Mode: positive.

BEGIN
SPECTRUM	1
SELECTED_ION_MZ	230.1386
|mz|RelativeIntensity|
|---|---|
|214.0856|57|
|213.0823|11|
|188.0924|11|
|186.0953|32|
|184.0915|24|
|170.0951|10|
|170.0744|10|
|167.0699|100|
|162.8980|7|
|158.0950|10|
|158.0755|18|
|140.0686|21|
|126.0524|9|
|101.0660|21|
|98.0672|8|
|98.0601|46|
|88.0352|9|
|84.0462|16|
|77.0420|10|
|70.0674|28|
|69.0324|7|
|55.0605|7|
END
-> Ion C11H20NO4+, likely [M+H]+ of C11H19NO4; structure open. Much of the strong signal is not assigned to this ion. Eluted at 6.7 min.

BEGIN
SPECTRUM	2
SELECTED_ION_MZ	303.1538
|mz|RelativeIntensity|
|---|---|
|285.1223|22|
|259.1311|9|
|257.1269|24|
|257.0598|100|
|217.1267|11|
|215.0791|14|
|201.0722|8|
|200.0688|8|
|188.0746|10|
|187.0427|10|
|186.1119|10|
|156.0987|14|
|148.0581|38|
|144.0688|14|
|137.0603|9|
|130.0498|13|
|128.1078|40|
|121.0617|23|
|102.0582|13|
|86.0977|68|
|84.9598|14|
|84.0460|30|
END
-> Best ion formula, uncertain: C13H23N2O6+. Eluted at 6.7 min.

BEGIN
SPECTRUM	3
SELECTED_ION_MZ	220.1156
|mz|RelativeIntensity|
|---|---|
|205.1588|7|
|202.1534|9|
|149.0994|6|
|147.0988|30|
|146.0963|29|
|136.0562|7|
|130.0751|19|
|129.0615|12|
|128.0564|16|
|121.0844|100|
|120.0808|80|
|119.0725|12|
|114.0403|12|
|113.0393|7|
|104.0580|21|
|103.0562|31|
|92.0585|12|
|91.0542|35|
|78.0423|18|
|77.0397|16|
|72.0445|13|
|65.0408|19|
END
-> The ion is C12H15N2O2+. What was isolated is the M+1 isotope of that ion. Eluted at 6.7 min.

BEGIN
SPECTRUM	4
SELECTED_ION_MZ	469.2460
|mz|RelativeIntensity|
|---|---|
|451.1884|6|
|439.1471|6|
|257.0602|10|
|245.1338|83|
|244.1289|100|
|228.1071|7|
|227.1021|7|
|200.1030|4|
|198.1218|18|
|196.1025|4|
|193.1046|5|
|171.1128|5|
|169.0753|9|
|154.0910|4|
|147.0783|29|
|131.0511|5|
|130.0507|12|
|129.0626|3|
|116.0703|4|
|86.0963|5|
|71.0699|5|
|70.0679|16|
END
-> Ion C21H34N5O7+, likely [M+H]+ of C21H33N5O7; structure open. Likely class: Polypeptides. What was isolated is the M+1 isotope of that ion. Eluted at 6.7 min.

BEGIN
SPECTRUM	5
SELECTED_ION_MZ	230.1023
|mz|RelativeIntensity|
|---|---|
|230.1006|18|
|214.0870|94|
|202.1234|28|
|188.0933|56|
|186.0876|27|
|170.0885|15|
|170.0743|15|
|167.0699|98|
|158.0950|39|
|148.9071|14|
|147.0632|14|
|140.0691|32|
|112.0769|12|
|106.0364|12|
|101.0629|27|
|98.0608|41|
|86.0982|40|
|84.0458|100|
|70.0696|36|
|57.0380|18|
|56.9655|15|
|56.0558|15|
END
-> Best ion formula, uncertain: C10H16NO5+. This ion alone may not settle the call. Eluted at 6.7 min.

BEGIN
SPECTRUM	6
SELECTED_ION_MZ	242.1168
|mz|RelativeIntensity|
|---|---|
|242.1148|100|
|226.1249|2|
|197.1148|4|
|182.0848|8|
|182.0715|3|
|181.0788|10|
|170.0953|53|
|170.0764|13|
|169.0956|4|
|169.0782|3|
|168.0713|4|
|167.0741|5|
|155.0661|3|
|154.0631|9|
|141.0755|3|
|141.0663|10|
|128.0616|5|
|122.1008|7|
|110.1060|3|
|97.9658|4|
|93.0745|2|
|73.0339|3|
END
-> Tentative formulas, best first: C15H16NO2+ 0.26. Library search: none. Eluted at 6.7 min.

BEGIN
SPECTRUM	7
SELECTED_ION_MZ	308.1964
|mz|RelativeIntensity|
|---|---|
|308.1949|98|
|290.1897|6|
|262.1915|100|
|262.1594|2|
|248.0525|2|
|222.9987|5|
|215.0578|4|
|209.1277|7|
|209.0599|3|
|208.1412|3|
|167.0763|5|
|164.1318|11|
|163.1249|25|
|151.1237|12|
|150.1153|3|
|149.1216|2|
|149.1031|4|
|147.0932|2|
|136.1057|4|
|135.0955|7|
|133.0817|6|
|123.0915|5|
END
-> Mass differences fit CH2O2 to 262.1915. Tentative formulas, best first: C16H26N3O3+ 0.54; C14H31NO4P+ 0.21. If right, neutral C16H25N3O3, [M+H]+. Assuming C16H26N3O3+: fragment formulas: 262.1915 C15H24N3O+, 209.1277 C11H17N2O2+, 151.1237 C9H15N2+, 123.0915 C7H11N2+. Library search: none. Eluted at 6.7 min.

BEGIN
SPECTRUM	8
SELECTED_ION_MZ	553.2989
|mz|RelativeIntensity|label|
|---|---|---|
|422.1442|2||
|421.1415|2||
|383.0695|2||
|277.1546|100|C15H21N2O3+|
|249.1576|10||
|232.1448|2||
|232.1289|1||
|231.1147|9|C13H15N2O2+|
|213.1269|1||
|204.1328|3||
|171.1127|10|C8H15N2O2+|
|158.1077|1||
|147.0432|2||
|136.0742|20||
|107.0490|4||
|86.0971|3||
END
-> Best ion formula, uncertain: C30H41N4O6+. Eluted at 6.7 min.

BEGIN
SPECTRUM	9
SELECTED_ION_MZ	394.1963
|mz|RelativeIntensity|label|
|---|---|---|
|394.2006|19|precursor|
|376.1766|5||
|376.1473|6||
|348.0872|9||
|281.0750|25|C12H13N2O6+|
|281.0653|7||
|267.0109|5||
|261.1583|10|C15H21N2O2+|
|261.1423|5||
|251.1314|15|C17H17NO+•|
|247.1248|7|C17H15N2+|
|233.1649|82|C14H21N2O+|
|215.1124|5||
|211.1089|7|C10H15N2O3+|
|183.0973|4|C5H15N2O5+|
|177.0563|8||
|169.0735|15|C8H11NO3+•|
|137.0779|6||
|126.0902|7||
|120.0806|100|C8H10N+|
|103.0556|5||
|86.0966|36|C5H12N+|
END
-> Ion C19H28N3O6+, likely [M+H]+ of C19H27N3O6; structure open. Eluted at 6.8 min.
Possible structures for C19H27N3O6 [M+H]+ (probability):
Phe-Ile-Asp, CCC(C)C(NC(=O)C(N)Cc1ccccc1)C(=O)NC(CC(=O)O)C(=O)O: 0.20
Phe-Leu-Asp, CC(C)CC(NC(=O)C(N)Cc1ccccc1)C(=O)NC(CC(=O)O)C(=O)O: 0.10
Leu-Phe-Asp, CC(C)CC(N)C(=O)NC(Cc1ccccc1)C(=O)NC(CC(=O)O)C(=O)O: 0.09
Phe-Asp-Ile, CCC(C)C(NC(=O)C(CC(=O)O)NC(=O)C(N)Cc1ccccc1)C(=O)O: 0.06
Ile-Phe-Asp, CCC(C)C(N)C(=O)NC(Cc1ccccc1)C(=O)NC(CC(=O)O)C(=O)O: 0.04
none of these: 0.51

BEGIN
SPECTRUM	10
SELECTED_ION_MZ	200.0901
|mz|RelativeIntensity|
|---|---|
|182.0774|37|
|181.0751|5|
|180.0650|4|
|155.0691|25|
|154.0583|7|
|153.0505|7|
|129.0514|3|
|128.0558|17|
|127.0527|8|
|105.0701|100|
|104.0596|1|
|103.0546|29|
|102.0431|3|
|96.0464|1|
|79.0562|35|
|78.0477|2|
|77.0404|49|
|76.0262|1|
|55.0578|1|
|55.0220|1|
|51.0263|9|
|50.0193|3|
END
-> Mass differences fit CH3NO to 155.0691. No confident formula. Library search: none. Eluted at 6.8 min.

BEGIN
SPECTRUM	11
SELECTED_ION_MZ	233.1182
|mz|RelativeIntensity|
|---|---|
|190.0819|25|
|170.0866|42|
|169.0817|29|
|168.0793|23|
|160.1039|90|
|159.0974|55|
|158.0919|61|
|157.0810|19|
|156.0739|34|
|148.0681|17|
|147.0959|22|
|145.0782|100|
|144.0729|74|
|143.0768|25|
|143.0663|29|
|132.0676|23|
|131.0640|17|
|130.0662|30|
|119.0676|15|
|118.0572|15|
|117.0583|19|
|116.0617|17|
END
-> Low-mass fragments fit 158.0919 C6H12N3O2+. No confident formula. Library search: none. Eluted at 6.8 min.

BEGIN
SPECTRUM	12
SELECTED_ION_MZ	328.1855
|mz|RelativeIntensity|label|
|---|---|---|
|282.0949|2||
|229.1547|10|C11H21N2O3+|
|217.1562|4||
|211.1470|5||
|211.1059|6||
|197.1308|4||
|183.1123|100|C9H15N2O2+|
|169.1306|1||
|155.1188|9|C8H15N2O+|
|138.0905|16|C8H12NO+|
|129.0668|4||
|126.0569|4||
|118.0871|32|C5H12NO2+|
|114.0938|3||
|98.0616|3||
|86.0987|2||
|84.0458|31||
|72.0831|100||
|70.0671|6||
|57.0599|2||
|56.0519|4||
|55.0577|13||
END
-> Best ion formula, uncertain: C15H26N3O5+. This ion alone may not settle the call. Eluted at 6.8 min.

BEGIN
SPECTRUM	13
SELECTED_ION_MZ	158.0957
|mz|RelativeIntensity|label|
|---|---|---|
|158.0953|22|precursor|
|156.0777|7||
|143.0714|100||
|142.0650|24|C10H8N+|
|141.0596|5||
|140.0526|2||
|131.0744|2||
|130.0648|13|C9H8N+|
|129.0728|3||
|128.0505|12|C9H6N+|
|117.0572|14|C8H7N+•|
|116.0603|7||
|115.0536|32|C9H7+|
|114.0511|3||
|104.0462|2||
|102.0440|3||
|91.0551|8|C7H7+|
|90.0492|5||
|89.0392|12|C7H5+|
|77.0404|5||
|65.0406|2||
|63.0254|3||
END
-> The ion is C11H12N+. May be an in-source fragment. Eluted at 6.8 min.

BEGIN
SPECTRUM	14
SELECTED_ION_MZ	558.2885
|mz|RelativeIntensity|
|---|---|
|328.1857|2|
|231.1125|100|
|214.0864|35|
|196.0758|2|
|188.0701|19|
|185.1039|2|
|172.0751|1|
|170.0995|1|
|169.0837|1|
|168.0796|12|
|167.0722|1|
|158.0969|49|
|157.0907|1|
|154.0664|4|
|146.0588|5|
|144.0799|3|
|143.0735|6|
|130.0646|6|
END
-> Low-mass fragments fit 158.0969 C11H12N+, 130.0646 C9H8N+. No confident formula. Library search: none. Eluted at 6.8 min.

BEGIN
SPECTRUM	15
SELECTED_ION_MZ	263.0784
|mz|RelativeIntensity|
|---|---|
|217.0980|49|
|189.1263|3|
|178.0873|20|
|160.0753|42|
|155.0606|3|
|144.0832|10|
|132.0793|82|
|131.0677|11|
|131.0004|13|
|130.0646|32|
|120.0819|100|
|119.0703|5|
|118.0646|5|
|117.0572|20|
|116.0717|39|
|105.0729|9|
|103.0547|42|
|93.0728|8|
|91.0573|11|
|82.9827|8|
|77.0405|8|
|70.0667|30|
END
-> Low-mass fragments fit 130.0646 C9H8N+, 120.0819 C8H10N+, 116.0717 C5H10NO2+, 103.0547 C8H7+. Commonly read as 130.0646 (indole methylene), 120.0819 (phenylalanine immonium), though other structures fit. No confident formula. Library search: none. Eluted at 6.8 min.

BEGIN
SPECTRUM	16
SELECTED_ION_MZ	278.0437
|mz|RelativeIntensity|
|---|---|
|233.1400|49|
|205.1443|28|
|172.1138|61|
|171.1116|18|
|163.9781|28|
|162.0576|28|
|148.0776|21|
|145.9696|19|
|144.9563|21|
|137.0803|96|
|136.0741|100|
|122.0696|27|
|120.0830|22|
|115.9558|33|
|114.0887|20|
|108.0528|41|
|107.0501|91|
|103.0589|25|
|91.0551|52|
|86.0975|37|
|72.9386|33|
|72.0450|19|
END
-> Low-mass fragments fit 107.0501 C7H7O+, 91.0551 C7H7+, 86.0975 C5H12N+, 72.0450 C3H6NO+. Commonly read as 91.0551 (benzyl or tropylium), 86.0975 (leucine or isoleucine immonium), though other structures fit. Tentative formulas, best first: C8H12N3O6S+ 0.10. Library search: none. Eluted at 6.8 min.

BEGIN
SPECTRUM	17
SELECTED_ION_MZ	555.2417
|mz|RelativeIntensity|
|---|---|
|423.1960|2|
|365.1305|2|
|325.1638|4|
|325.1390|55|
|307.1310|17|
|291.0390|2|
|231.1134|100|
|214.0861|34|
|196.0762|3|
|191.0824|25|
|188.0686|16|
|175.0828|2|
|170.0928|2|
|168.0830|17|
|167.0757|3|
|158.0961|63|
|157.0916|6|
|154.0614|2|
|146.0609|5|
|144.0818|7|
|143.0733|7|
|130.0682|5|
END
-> Low-mass fragments fit 158.0961 C11H12N+, 144.0818 C10H10N+. No confident formula. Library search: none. Eluted at 6.8 min.

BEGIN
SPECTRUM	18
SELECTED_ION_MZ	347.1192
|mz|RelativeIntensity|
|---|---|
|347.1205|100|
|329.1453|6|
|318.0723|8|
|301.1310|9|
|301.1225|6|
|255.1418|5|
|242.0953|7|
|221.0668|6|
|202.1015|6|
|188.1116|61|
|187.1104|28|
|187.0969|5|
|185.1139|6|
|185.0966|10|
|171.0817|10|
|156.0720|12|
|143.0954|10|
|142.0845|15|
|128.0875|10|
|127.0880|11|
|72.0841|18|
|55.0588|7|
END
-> The ion is C15H20N2NaO6+. This ion alone may not settle the call. Eluted at 6.8 min.

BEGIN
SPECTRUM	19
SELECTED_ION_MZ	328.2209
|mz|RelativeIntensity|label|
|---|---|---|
|282.1554|1||
|282.1158|1||
|229.1555|38|C11H21N2O3+|
|211.1395|3||
|211.1081|6|C10H15N2O3+|
|198.0698|1||
|183.1124|96|C9H15N2O2+|
|169.1366|4||
|155.1171|10|C8H15N2O+|
|138.1022|2||
|138.0900|12||
|129.0681|2||
|126.0545|5|C6H8NO2+|
|118.0867|25|C5H12NO2+|
|98.0599|3||
|86.0997|5||
|84.0455|32|C4H6NO+|
|72.0826|100||
|70.0667|21||
|57.0613|2||
|56.0517|3||
|55.0580|14||
END
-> Ion C16H30N3O4+, likely [M+H]+ of C16H29N3O4; structure open. Likely class: Carboxylic acids and derivatives. Eluted at 6.8 min.

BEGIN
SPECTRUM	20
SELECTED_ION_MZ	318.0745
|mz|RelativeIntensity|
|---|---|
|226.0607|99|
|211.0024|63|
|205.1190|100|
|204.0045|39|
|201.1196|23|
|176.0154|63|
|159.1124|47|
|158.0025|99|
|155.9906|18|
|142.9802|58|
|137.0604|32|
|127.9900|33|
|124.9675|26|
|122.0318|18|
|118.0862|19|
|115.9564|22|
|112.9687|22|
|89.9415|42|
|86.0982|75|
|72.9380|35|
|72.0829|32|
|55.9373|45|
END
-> Low-mass fragments fit 118.0862 C5H12NO2+. No confident formula. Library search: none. Eluted at 6.9 min.

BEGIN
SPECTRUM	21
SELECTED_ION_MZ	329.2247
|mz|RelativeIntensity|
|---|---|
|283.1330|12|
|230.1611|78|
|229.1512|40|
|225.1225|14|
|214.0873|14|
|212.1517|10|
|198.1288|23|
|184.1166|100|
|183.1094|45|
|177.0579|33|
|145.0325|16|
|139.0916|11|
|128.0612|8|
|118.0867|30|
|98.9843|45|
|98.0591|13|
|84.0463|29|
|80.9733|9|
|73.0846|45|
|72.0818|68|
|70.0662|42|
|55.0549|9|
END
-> The ion is C16H30N3O4+. What was isolated is the M+1 isotope of that ion. Eluted at 6.9 min.

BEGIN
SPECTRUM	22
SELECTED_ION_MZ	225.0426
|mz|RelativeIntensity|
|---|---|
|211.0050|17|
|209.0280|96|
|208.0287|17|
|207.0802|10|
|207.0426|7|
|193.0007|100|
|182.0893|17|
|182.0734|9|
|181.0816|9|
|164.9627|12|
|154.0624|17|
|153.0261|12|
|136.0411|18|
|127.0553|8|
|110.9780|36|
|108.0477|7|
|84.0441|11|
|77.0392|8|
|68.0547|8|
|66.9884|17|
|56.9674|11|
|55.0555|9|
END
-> Low-mass fragments fit 84.0441 C4H6NO+, 77.0392 C6H5+. No confident formula. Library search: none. Eluted at 6.9 min.

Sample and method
Source given for the study: vinegar
Mass spectrometer: Agilent 5977B,  TripleTOF5600
Sample metadata: material: commercial vinegar
Data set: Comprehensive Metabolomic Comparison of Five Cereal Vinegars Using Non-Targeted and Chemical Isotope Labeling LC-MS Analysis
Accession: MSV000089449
